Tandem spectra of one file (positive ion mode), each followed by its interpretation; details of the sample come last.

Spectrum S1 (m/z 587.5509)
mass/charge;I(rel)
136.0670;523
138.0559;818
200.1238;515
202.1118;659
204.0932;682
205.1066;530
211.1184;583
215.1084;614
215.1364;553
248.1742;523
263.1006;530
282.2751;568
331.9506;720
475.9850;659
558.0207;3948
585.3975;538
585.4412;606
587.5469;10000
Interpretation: Best ion formula, uncertain: C36H72N2NaO2+. Another ion of the same compound would help confirm this. Observed at 629 s.

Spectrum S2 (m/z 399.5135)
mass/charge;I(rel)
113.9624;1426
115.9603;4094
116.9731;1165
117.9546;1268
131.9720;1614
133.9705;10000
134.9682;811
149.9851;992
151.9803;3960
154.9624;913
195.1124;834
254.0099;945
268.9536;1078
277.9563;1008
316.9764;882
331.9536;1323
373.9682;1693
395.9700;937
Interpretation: Likely inorganic or metal-containing ion. Confidence 0.65. Observed at 810 s.

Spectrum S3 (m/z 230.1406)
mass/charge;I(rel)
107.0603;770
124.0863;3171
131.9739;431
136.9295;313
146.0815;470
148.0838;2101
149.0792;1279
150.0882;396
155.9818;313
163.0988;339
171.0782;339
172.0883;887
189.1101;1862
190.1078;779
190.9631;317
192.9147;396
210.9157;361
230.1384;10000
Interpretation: Best ion formula, uncertain: C12H16N5+. This scan alone may not settle the call. Observed at 791 s.

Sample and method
Organism or sample type: Cutibacterium acnes
MS platform: maXis
Sample: strain: KPA171202; material: culture supernatant; extract: methanol-water (4:1); time: day 11; treatment: monoculture; medium: BHI broth, anaerobic
Study: C.acnes and S.aureus BHI coculture
Tags: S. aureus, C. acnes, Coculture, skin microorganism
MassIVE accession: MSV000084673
